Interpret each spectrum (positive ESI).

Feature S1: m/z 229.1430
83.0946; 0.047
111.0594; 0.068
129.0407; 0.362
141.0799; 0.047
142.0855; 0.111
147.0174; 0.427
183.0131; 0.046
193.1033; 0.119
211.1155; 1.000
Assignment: Best ion formula, uncertain: C12H21O4+. A better scan would help confirm this. Much of the strong signal is not assigned to this ion. Retention time: 4.6 min.

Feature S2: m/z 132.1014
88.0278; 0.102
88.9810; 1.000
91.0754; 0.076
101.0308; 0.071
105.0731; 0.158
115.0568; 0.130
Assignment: Best ion formula, uncertain: C6H14NO2+. A better scan would help confirm this. Much of the strong signal is not assigned to this ion. Retention time: 4.6 min.

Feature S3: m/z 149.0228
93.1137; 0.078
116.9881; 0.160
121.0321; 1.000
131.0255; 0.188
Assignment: Best ion formula, uncertain: C8H5O3+. A better scan would help confirm this. Much of the strong signal is not assigned to this ion. Retention time: 4.6 min.

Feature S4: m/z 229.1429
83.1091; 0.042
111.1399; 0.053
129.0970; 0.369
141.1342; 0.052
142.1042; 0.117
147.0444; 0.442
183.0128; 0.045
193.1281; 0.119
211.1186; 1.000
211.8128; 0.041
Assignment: Best ion formula, uncertain: C12H21O4+. A better scan would help confirm this. Much of the strong signal is not assigned to this ion. Retention time: 4.6 min.

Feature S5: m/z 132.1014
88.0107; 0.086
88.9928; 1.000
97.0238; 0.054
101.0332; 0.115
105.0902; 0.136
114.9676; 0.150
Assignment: Best ion formula, uncertain: C6H14NO2+. Much of the strong signal is not assigned to this ion. Retention time: 4.6 min.

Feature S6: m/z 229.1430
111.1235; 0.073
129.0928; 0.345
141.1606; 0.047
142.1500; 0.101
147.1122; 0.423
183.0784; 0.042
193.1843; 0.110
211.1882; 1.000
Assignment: Composition C12H21O4+; not identified further. A better scan would help confirm this. Much of the strong signal is not assigned to this ion. Retention time: 4.6 min.

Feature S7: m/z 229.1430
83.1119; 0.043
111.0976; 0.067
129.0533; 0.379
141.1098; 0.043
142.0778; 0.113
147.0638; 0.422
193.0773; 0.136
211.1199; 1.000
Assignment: Composition C12H21O4+; not identified further. A better scan would help confirm this. Much of the strong signal is not assigned to this ion. Retention time: 4.6 min.

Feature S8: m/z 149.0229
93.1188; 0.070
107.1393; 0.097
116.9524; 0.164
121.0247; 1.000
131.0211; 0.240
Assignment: Best ion formula, uncertain: C8H5O3+. A better scan would help confirm this. Retention time: 4.6 min.

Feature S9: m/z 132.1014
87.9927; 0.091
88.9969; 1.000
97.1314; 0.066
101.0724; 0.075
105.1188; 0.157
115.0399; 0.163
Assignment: Best ion formula, uncertain: C6H14NO2+. Much of the strong signal is not assigned to this ion. Retention time: 4.6 min.

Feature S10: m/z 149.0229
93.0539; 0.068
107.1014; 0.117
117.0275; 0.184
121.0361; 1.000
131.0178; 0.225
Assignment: Best ion formula, uncertain: C8H5O3+. A better scan would help confirm this. Much of the strong signal is not assigned to this ion. Retention time: 4.6 min.

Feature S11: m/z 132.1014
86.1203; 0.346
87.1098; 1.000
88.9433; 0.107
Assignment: Best ion formula, uncertain: C6H14NO2+. A better scan would help confirm this. Much of the strong signal is not assigned to this ion. Retention time: 4.6 min.

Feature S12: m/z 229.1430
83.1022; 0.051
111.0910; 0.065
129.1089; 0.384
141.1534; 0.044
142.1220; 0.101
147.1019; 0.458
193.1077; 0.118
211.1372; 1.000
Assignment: Best ion formula, uncertain: C12H21O4+. A better scan would help confirm this. Much of the strong signal is not assigned to this ion. Retention time: 4.6 min.

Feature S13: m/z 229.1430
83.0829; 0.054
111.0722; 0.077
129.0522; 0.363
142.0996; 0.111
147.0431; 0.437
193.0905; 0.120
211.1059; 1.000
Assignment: Best ion formula, uncertain: C12H21O4+. A better scan would help confirm this. Much of the strong signal is not assigned to this ion. Retention time: 4.6 min.

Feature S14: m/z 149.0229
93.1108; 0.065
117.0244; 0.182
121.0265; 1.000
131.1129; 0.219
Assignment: Composition C8H5O3+; not identified further. A better scan would help confirm this. Retention time: 4.6 min.

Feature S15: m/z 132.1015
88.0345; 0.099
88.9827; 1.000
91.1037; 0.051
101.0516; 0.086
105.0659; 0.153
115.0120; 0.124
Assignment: Best ion formula, uncertain: C6H14NO2+. Much of the strong signal is not assigned to this ion. Retention time: 4.6 min.

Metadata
Organism or sample type: Homo sapiens
Mass spectrometer: LTQ Orbitrap Velos (Thermo Scientific)
Material: maternal plasma
Project: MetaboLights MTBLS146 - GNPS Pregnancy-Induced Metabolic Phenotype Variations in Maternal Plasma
